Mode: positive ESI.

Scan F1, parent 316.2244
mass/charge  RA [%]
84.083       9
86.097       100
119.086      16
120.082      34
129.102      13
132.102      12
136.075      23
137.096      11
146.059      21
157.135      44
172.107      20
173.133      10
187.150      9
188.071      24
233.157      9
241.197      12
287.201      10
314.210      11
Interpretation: Ion formula probably C15H30N3O4+. This scan alone may not settle the call. Confidence 0.66. Elutes at 197 s.
Annotated peaks: 187.150 C14H19+; 173.133 C13H17+; 157.135 C8H17N2O+; 137.096 C9H13O+; 136.075 C8H10NO+; 132.102 C6H14NO2+; 120.082 C8H10N+; 119.086 C9H11+; 86.097 C5H12N+

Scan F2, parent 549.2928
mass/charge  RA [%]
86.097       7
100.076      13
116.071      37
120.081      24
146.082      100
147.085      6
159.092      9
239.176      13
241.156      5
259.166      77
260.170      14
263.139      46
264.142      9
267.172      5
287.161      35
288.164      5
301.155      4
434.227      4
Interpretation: Ion formula probably C27H41N4O8+. Confidence 0.63. Elutes at 219 s.
Annotated peaks: 287.161 C13H23N2O5+; 267.172 C14H23N2O3+; 263.139 C14H19N2O3+; 259.166 C12H23N2O4+; 241.156 C12H21N2O3+; 239.176 C13H23N2O2+; 159.092 C10H11N2+; 146.082 C6H12NO3+; 120.081 C8H10N+; 116.071 C5H10NO2+; 100.076 C5H10NO+; 86.097 C5H12N+

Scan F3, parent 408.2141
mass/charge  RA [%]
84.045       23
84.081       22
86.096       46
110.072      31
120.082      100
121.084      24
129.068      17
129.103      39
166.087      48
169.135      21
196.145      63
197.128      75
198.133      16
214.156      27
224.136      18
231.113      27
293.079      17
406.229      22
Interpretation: Tentatively Glu-Ile-Phe, CCC(C)C(NC(=O)C(N)CCC(=O)O)C(=O)NC(Cc1ccccc1)C(=O)O or a related isomer (C20H29N3O6, [M+H]+). Class: Polypeptides. This scan alone may not settle the call. Confidence 0.51. Elutes at 204 s.
Chance of each structure for C20H29N3O6 [M+H]+: 29% Glu-Leu-Phe, CC(C)CC(NC(=O)C(N)CCC(=O)O)C(=O)NC(Cc1ccccc1)C(=O)O; 23% Glu-Ile-Phe, CCC(C)C(NC(=O)C(N)CCC(=O)O)C(=O)NC(Cc1ccccc1)C(=O)O; 48% something else
Annotated peaks: 231.113 C13H15N2O2+; 214.156 C10H20N3O2+; 197.128 C10H17N2O2+; 196.145 C10H18N3O+; 169.135 C9H17N2O+; 166.087 C9H12NO2+; 129.103 C6H13N2O+; 120.082 C8H10N+; 110.072 C5H8N3+; 86.096 C5H12N+; 84.081 C5H10N+; 84.045 C4H6NO+

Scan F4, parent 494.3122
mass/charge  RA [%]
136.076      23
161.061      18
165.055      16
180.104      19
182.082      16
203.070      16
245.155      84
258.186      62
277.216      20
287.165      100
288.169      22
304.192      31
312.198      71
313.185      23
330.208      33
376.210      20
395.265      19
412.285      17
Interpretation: C27H44NO7+; most likely C27H43NO7 as [M+H]+. No structure assigned. Confidence 0.85. Elutes at 276 s.
Annotated peaks: 412.285 C26H38NO3+ (loss of CH6O4); 330.208 C20H28NO3+; 304.192 C18H26NO3+; 287.165 C18H23O3+; 258.186 C17H24NO+; 245.155 C16H21O2+; 182.082 C9H12NO3+; 165.055 C9H9O3+; 161.061 C10H9O2+; 136.076 C8H10NO+

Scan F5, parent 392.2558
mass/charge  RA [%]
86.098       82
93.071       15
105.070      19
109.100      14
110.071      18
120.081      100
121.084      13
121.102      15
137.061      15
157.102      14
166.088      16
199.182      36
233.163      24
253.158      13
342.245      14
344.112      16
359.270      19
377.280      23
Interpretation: Tentatively Leu-Leu-Phe, CC(C)CC(N)C(=O)NC(CC(C)C)C(=O)NC(Cc1ccccc1)C(=O)O or a related isomer (C21H33N3O4, [M+H]+). This scan alone may not settle the call. Confidence 0.51. Elutes at 235 s.
Chance of each structure for C21H33N3O4 [M+H]+: 9% Leu-Phe-Leu, CC(C)CC(N)C(=O)NC(Cc1ccccc1)C(=O)NC(CC(C)C)C(=O)O; 7% Leu-Leu-Phe, CC(C)CC(N)C(=O)NC(CC(C)C)C(=O)NC(Cc1ccccc1)C(=O)O; 3% Leu-Phe-Ile, CCC(C)C(NC(=O)C(Cc1ccccc1)NC(=O)C(N)CC(C)C)C(=O)O; 81% something else
Annotated peaks: 199.182 C11H23N2O+; 157.102 C12H13+; 121.102 C9H13+; 120.081 C8H10N+; 110.071 C5H8N3+; 105.070 C8H9+; 93.071 C7H9+

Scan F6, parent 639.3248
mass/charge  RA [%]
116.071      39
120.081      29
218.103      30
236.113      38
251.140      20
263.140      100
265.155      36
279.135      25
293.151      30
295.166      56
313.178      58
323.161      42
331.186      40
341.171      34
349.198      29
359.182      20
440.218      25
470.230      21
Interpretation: Ion formula probably C30H47N4O11+. Confidence 0.64. Elutes at 210 s.
Chance of each structure for C30H46N4O11 [M+H]+: 14% CC(C)CC(NC(=O)C(NCC(=O)C(O)C(O)C(O)CO)C(C)O)C(=O)NC(Cc1ccccc1)C(=O)N1CCCC1C(=O)O (in silico); 86% something else
Annotated peaks: 440.218 C21H32N2O8+•; 359.182 C16H27N2O7+; 349.198 C15H29N2O7+; 341.171 C16H25N2O6+; 323.161 C16H23N2O5+; 313.178 C15H25N2O5+; 295.166 C15H23N2O4+; 293.151 C15H21N2O4+; 279.135 C14H19N2O4+; 265.155 C14H21N2O3+; 263.140 C14H19N2O3+; 251.140 C13H19N2O3+; 236.113 C9H18NO6+; 218.103 C9H16NO5+; 120.081 C8H10N+; 116.071 C5H10NO2+

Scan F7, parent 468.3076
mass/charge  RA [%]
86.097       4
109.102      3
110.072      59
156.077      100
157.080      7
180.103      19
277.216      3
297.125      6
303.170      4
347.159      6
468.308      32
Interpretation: Ion formula probably C24H42N3O6+. This scan alone may not settle the call. Confidence 0.81. Elutes at 250 s.
Annotated peaks: 468.308 C24H42N3O6+ precursor; 180.103 C10H14NO2+; 156.077 C6H10N3O2+; 110.072 C5H8N3+

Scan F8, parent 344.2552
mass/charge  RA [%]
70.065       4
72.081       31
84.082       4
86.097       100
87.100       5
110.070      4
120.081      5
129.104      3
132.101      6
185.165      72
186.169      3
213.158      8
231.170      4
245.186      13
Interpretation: Tentatively Val-Leu-Ile, CCC(C)C(NC(=O)C(CC(C)C)NC(=O)C(N)C(C)C)C(=O)O or a related isomer (C17H33N3O4, [M+H]+). Class: Polypeptides. Confidence 0.51. Elutes at 203 s.
Chance of each structure for C17H33N3O4 [M+H]+: 6% Val-Ile-Ile, CCC(C)C(NC(=O)C(NC(=O)C(N)C(C)C)C(C)CC)C(=O)O; 4% Val-Ile-Leu, CCC(C)C(NC(=O)C(N)C(C)C)C(=O)NC(CC(C)C)C(=O)O; 3% Val-Leu-Ile, CCC(C)C(NC(=O)C(CC(C)C)NC(=O)C(N)C(C)C)C(=O)O; 87% something else
Annotated peaks: 245.186 C12H25N2O3+ (loss of C5H9NO); 231.170 C11H23N2O3+; 185.165 C10H21N2O+; 120.081 C8H10N+; 86.097 C5H12N+; 72.081 C4H10N+

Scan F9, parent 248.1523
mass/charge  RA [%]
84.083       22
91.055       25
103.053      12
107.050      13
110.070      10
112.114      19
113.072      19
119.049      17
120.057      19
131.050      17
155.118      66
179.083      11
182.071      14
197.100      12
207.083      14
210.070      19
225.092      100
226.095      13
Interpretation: No confident formula. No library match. Elutes at 185 s.

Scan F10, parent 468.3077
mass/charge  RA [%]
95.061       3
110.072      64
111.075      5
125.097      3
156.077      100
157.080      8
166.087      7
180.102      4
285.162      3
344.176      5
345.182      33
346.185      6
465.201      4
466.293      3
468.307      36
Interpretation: C24H42N3O6+; most likely C24H41N3O6 as [M+H]+. No structure assigned. This scan alone may not settle the call. Confidence 0.71. Elutes at 244 s.
Annotated peaks: 468.307 C24H42N3O6+ precursor; 180.102 C10H14NO2+; 166.087 C9H12NO2+; 156.077 C6H10N3O2+; 110.072 C5H8N3+

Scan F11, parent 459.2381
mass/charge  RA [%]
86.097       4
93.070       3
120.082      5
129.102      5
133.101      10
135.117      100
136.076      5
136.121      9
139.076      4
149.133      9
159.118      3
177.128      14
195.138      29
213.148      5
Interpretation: Ion formula probably C26H35O7+. Confidence 0.78. Elutes at 191 s.
Annotated peaks: 213.148 C12H21O3+; 195.138 C12H19O2+; 177.128 C12H17O+; 149.133 C11H17+; 139.076 C8H11O2+; 135.117 C10H15+; 133.101 C10H13+

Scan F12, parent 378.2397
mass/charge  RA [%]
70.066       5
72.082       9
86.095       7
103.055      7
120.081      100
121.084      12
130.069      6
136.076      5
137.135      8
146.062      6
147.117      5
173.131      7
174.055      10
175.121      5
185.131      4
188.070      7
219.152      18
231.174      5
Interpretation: C20H32N3O4+; most likely C20H31N3O4 as [M+H]+. No structure assigned. Confidence 0.82. Elutes at 223 s.
Chance of each structure for C20H31N3O4 [M+H]+: 23% Phe-Val-Ile, CCC(C)C(NC(=O)C(NC(=O)C(N)Cc1ccccc1)C(C)C)C(=O)O; 10% Phe-Val-Leu, CC(C)CC(NC(=O)C(NC(=O)C(N)Cc1ccccc1)C(C)C)C(=O)O; 5% Phe-Ile-Val, CCC(C)C(NC(=O)C(N)Cc1ccccc1)C(=O)NC(C(=O)O)C(C)C; 3% Val-Phe-Ile, CCC(C)C(NC(=O)C(Cc1ccccc1)NC(=O)C(N)C(C)C)C(=O)O; 59% something else
Annotated peaks: 174.055 C10H8NO2+; 147.117 C11H15+; 136.076 C8H10NO+; 120.081 C8H10N+; 103.055 C8H7+; 72.082 C4H10N+

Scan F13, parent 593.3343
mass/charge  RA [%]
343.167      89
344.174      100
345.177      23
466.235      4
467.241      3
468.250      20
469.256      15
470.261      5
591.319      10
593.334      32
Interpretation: C33H45N4O6+; most likely C33H44N4O6 as [M+H]+. No structure assigned. Class: Tetrapyrroles and derivatives. Confidence 0.88. Elutes at 257 s.
Chance of each structure for C33H44N4O6 [M+H]+: 12% CCC1=C(C)C(=O)NC1CC1=NC(=Cc2[nH]c(CC3NC(=O)C(CC)C3C)c(C)c2CCC(=O)O)C(CCC(=O)O)=C1C (in silico); 4% CCC=C(C)C(Cc1[nH]c(C=C2N=C(CC3NC(=O)C(C)=C3CC)C(C)=C2CCC(=O)O)c(CCC(=O)O)c1C)NC=O; 84% something else
Annotated peaks: 593.334 C33H45N4O6+ precursor; 468.250 C26H34N3O5+; 344.174 C19H24N2O4+•; 343.167 C19H23N2O4+

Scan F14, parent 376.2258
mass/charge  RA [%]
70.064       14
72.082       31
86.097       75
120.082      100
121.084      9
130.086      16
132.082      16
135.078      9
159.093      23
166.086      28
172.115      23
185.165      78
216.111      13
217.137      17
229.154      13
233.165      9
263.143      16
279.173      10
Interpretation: Ion formula probably C17H34N3O4S+. This scan alone may not settle the call. Confidence 0.69. Elutes at 217 s.
Annotated peaks: 263.143 C11H23N2O3S+; 233.165 C14H21N2O+; 217.137 C10H21N2OS+; 185.165 C10H21N2O+; 166.086 C9H12NO2+; 132.082 C9H10N+; 130.086 C6H12NO2+; 120.082 C8H10N+; 86.097 C5H12N+; 70.064 C4H8N+

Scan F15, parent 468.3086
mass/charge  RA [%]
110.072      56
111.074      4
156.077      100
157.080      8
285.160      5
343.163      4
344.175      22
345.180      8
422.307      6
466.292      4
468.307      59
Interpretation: Ion formula probably C24H42N3O6+. This scan alone may not settle the call. Confidence 0.85. Elutes at 243 s.
Annotated peaks: 468.307 C24H42N3O6+ precursor; 156.077 C6H10N3O2+; 110.072 C5H8N3+

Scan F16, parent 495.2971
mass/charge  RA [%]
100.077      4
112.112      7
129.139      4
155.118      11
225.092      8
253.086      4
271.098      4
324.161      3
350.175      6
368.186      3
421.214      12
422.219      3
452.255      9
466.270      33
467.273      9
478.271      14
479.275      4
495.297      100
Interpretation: C28H39N4O4+; most likely C28H38N4O4 as [M+H]+. No structure assigned. Class: Macrolactams. Confidence 0.77. Elutes at 184 s.
Chance of each structure for C28H38N4O4 [M+H]+: 17% O=C1CC2NCCCNCCCCN(CCCN1)C(=O)CCc1ccc(O)c(c1)Oc1ccc2cc1 (in silico); 83% something else
Annotated peaks: 495.297 C28H39N4O4+ precursor; 478.271 C28H36N3O4+ (loss of NH3); 466.270 C27H36N3O4+ (loss of CH3N); 452.255 C26H34N3O4+ (loss of C2H5N); 421.214 C25H29N2O4+ (loss of C3H10N2); 350.175 C20H22N4O2+•; 324.161 C20H22NO3+; 253.086 C16H13O3+; 225.092 C15H13O2+; 155.118 C8H15N2O+; 129.139 C7H17N2+; 112.112 C7H14N+; 100.077 C5H10NO+

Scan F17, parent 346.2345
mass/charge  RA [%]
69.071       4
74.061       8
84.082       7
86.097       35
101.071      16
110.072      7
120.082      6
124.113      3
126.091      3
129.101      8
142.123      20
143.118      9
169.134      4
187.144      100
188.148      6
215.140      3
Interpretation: Tentatively Thr-Leu-Ile, CCC(C)C(NC(=O)C(CC(C)C)NC(=O)C(N)C(C)O)C(=O)O or a related isomer (C16H31N3O5, [M+H]+). Class: Polypeptides. Confidence 0.51. Elutes at 187 s.
Chance of each structure for C16H31N3O5 [M+H]+: 10% Thr-Ile-Leu, CCC(C)C(NC(=O)C(N)C(C)O)C(=O)NC(CC(C)C)C(=O)O; 8% Thr-Ile-Ile, CCC(C)C(NC(=O)C(NC(=O)C(N)C(C)O)C(C)CC)C(=O)O; 5% Thr-Leu-Ile, CCC(C)C(NC(=O)C(CC(C)C)NC(=O)C(N)C(C)O)C(=O)O; 4% Thr-Leu-Leu, CC(C)CC(NC(=O)C(CC(C)C)NC(=O)C(N)C(C)O)C(=O)O; 73% something else
Annotated peaks: 187.144 C9H19N2O2+; 169.134 C9H17N2O+; 143.118 C7H15N2O+; 142.123 C8H16NO+; 120.082 C8H10N+; 110.072 C5H8N3+; 101.071 C4H9N2O+; 86.097 C5H12N+; 84.082 C5H10N+; 74.061 C3H8NO+

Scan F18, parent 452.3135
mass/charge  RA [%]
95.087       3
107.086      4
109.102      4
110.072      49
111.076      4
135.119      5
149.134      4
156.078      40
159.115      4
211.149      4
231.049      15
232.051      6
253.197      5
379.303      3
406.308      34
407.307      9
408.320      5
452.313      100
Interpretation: Ion formula probably C24H42N3O5+. Confidence 0.54. Elutes at 270 s.
Chance of each structure for C24H41N3O5 [M+H]+: 11% O=C(O)CCCCCCCCCCCCCCCCC(=O)NC(Cc1cnc[nH]1)C(=O)O (in silico); 89% something else
Annotated peaks: 452.313 C24H42N3O5+ precursor; 406.308 C23H40N3O3+ (loss of CH2O2); 211.149 C16H19+; 156.078 C6H10N3O2+; 110.072 C5H8N3+; 109.102 C8H13+; 107.086 C8H11+

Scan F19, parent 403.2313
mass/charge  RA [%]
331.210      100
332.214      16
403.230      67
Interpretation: C18H36NaO8+; most likely C18H36O8 as [M+Na]+. No structure assigned. Confidence 0.85. Elutes at 259 s.
Chance of each structure for C18H36O8 [M+Na]+: 30% CC(O)COC(C)COC(C)COC(C)COC(C)COCCC(=O)O; 12% CCC(C)COCCOCCOCCOCCOCCOCCC(=O)O; 3% CC(O)COC(C)COC(C)COC(C)COC(C)COC(C)C(=O)O (in silico); 55% something else
Annotated peaks: 403.230 C18H36NaO8+ precursor; 331.210 C15H32NaO6+ (loss of C3H4O2)

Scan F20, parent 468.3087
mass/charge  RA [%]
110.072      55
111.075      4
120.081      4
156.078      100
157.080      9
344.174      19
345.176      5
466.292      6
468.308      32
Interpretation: Ion formula probably C24H42N3O6+. This scan alone may not settle the call. Confidence 0.73. Elutes at 241 s.
Annotated peaks: 468.308 C24H42N3O6+ precursor; 156.078 C6H10N3O2+; 110.072 C5H8N3+

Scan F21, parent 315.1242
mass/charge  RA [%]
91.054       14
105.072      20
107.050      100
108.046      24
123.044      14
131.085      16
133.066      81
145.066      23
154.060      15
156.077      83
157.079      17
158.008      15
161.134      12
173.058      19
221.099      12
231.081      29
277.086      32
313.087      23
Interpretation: Ion formula probably C18H19O5+. This scan alone may not settle the call. Elutes at 240 s.

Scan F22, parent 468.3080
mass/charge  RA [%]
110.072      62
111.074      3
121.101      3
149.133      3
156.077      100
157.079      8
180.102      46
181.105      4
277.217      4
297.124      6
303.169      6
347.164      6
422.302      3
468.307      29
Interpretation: Ion formula probably C24H42N3O6+. This scan alone may not settle the call. Confidence 0.79. Elutes at 252 s.
Annotated peaks: 468.307 C24H42N3O6+ precursor; 277.217 C18H29O2+; 180.102 C10H14NO2+; 156.077 C6H10N3O2+; 110.072 C5H8N3+

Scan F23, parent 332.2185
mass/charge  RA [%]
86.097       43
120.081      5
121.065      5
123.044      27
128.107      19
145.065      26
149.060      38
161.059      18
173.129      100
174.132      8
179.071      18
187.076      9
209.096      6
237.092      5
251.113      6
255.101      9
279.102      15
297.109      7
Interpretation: Tentatively Ser-Ile-Ile, CCC(C)C(NC(=O)C(NC(=O)C(N)CO)C(C)CC)C(=O)O or a related isomer (C15H29N3O5, [M+H]+). Class: Carboxylic acids and derivatives. Confidence 0.51. Elutes at 188 s.
Chance of each structure for C15H29N3O5 [M+H]+: 8% Ser-Ile-Ile, CCC(C)C(NC(=O)C(NC(=O)C(N)CO)C(C)CC)C(=O)O; 4% Ser-Leu-Leu, CC(C)CC(NC(=O)C(CC(C)C)NC(=O)C(N)CO)C(=O)O; 3% Ser-Ile-Leu, CCC(C)C(NC(=O)C(N)CO)C(=O)NC(CC(C)C)C(=O)O; 85% something else
Annotated peaks: 179.071 C10H11O3+; 173.129 C8H17N2O2+; 161.059 C8H7N3O+•; 149.060 C9H9O2+; 145.065 C10H9O+; 128.107 C7H14NO+; 121.065 C8H9O+; 120.081 C8H10N+; 86.097 C5H12N+

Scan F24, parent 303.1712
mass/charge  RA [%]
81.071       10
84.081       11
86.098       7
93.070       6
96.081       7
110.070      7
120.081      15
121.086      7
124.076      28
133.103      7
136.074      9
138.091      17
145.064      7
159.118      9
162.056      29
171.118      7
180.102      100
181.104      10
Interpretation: Ion formula probably C17H23N2O3+. Confidence 0.66. Elutes at 215 s.
Annotated peaks: 180.102 C10H14NO2+; 162.056 C9H8NO2+; 159.118 C12H15+; 138.091 C8H12NO+; 124.076 C7H10NO+; 120.081 C8H10N+; 96.081 C6H10N+; 93.070 C7H9+; 84.081 C5H10N+; 81.071 C6H9+

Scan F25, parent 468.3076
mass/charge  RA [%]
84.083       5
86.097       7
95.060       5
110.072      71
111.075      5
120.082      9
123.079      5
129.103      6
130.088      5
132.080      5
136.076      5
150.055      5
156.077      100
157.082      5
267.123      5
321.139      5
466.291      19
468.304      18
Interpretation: Ion formula probably C24H42N3O6+. Confidence 0.64. Elutes at 233 s.
Annotated peaks: 468.304 C24H42N3O6+ precursor; 267.123 C14H19O5+; 156.077 C6H10N3O2+; 150.055 C8H8NO2+; 136.076 C8H10NO+; 129.103 C6H13N2O+; 120.082 C8H10N+; 110.072 C5H8N3+; 95.060 C5H7N2+; 86.097 C5H12N+

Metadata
Source: Mus musculus
Acquired on: maXis
Preparation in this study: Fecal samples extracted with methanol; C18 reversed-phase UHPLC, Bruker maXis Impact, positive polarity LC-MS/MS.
Extract: methanol
Method: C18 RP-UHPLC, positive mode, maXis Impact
Material: feces
Project: SEED Mouse Fecal
Keywords: mouse, fecal, SEED
